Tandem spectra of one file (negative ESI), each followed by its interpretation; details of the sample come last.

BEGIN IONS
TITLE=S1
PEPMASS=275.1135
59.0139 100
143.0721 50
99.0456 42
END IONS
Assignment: Tentative composition C12H19O7-. A better scan would help confirm this. The spectrum may be mixed. Observed at 26 s. Collision energy 30.
Peaks: m/z 59.0139 C2H3O2-; m/z 99.0456 C5H7O2- loss of C7H12O5; m/z 143.0721 C7H11O3- loss of C5H8O4

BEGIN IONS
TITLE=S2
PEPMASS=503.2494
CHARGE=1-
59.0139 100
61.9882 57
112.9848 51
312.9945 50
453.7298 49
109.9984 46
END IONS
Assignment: Tentative composition C24H39O11-. This ion alone may not settle the call. Some main peaks are unassigned, so the spectrum may be mixed. The spectrum may be mixed. Observed at 27 s. Collision energy 30.

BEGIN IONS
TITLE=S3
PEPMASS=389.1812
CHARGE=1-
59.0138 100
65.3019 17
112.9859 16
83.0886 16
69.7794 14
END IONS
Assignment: Tentative composition C18H29O9-. Observed at 27 s. Collision energy 30.
Peaks: m/z 59.0138 C2H3O2-

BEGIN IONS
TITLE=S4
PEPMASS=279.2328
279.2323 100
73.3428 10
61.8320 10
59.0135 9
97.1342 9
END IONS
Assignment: Ion formula C18H31O2-; adduct and structure open. A better scan would help confirm this. Observed at 27 s. Collision energy 30.

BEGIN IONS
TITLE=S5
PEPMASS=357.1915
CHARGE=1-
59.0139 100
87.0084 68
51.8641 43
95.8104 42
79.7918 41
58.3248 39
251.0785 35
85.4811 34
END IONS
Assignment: Ion formula C18H29O7-; adduct and structure open. Some main peaks are unassigned, so the spectrum may be mixed. The spectrum may be mixed. Observed at 27 s. Collision energy 30.

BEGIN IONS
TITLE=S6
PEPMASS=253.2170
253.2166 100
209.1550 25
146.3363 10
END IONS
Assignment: Ion formula C16H29O2-; adduct and structure open. A better scan would help confirm this. The spectrum may be mixed. Observed at 27 s. Collision energy 30.
Peaks: m/z 209.1550 C13H21O2- loss of C3H8; m/z 253.2166 C16H29O2- (precursor)

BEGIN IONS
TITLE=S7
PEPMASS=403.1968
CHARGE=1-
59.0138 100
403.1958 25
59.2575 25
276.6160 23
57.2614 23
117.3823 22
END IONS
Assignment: Ion formula C19H31O9-; adduct and structure open. A better scan would help confirm this. The spectrum may be mixed. Observed at 27 s. Collision energy 30.
Peaks: m/z 59.0138 C2H3O2-; m/z 403.1958 C19H31O9- (precursor)

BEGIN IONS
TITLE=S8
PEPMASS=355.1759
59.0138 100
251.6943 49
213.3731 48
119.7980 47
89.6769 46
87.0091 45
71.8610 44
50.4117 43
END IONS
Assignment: Tentative composition C18H27O7-. Some main peaks are unassigned, so the spectrum may be mixed. The spectrum may be mixed. Observed at 28 s. Collision energy 30.

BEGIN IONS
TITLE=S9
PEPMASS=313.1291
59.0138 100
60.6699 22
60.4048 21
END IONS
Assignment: Tentative composition C15H21O7-. A better scan would help confirm this. The spectrum may be mixed. Observed at 28 s. Collision energy 30.
Peaks: m/z 59.0138 C2H3O2-

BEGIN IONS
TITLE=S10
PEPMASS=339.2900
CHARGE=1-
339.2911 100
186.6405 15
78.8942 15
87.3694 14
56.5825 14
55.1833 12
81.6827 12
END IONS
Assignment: Tentative composition C21H39O3-. A better scan would help confirm this. Observed at 28 s. Collision energy 30.

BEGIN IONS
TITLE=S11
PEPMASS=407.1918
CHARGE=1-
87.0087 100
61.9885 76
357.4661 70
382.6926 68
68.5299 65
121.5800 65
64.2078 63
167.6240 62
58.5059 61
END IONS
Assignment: Tentative composition C18H31O10-. Some main peaks are unassigned, so the spectrum may be mixed. Observed at 28 s. Collision energy 30.

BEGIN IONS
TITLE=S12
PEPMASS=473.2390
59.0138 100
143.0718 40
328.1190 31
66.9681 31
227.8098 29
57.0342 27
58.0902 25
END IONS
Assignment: Tentative composition C23H37O10-. This ion alone may not settle the call. The spectrum may be mixed. Observed at 29 s. Collision energy 30.
Peaks: m/z 57.0342 C3H5O-; m/z 59.0138 C2H3O2-; m/z 143.0718 C7H11O3-

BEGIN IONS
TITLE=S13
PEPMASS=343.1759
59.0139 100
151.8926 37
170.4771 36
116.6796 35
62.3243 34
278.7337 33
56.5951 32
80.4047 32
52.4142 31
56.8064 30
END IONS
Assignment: Tentative composition C17H27O7-. Some main peaks are unassigned, so the spectrum may be mixed. The spectrum may be mixed. Observed at 29 s. Collision energy 30.

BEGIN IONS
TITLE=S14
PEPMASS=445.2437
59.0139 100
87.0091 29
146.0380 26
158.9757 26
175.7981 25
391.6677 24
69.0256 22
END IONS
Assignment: Tentative composition C22H37O9-. A better scan would help confirm this. The spectrum may be mixed. Observed at 29 s. Collision energy 30.
Peaks: m/z 59.0139 C2H3O2-; m/z 87.0091 C3H3O3-; m/z 146.0380 C9H6O2-•

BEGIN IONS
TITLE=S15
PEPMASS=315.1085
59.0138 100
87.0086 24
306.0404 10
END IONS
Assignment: Tentative composition C14H19O8-. The spectrum may be mixed. Observed at 29 s. Collision energy 30.
Peaks: m/z 59.0138 C2H3O2-; m/z 87.0086 C3H3O3-

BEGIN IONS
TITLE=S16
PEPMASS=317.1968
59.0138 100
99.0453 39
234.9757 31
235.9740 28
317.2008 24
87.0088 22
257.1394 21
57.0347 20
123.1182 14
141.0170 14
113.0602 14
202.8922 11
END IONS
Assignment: Tentative composition C16H29O6-. The spectrum may be mixed. Observed at 29 s. Collision energy 30.
Peaks: m/z 57.0347 C3H5O-; m/z 59.0138 C2H3O2-; m/z 87.0088 C3H3O3-; m/z 99.0453 C5H7O2-; m/z 113.0602 C6H9O2-; m/z 123.1182 C9H15- loss of C7H14O6; m/z 257.1394 C13H21O5- loss of C3H8O; m/z 317.2008 C16H29O6- (precursor)

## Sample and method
Acquired on: Thermo Orbitrap ID-X Tribrid
Method: negative mode lipidomics, C18
Run type: pooled QC
Run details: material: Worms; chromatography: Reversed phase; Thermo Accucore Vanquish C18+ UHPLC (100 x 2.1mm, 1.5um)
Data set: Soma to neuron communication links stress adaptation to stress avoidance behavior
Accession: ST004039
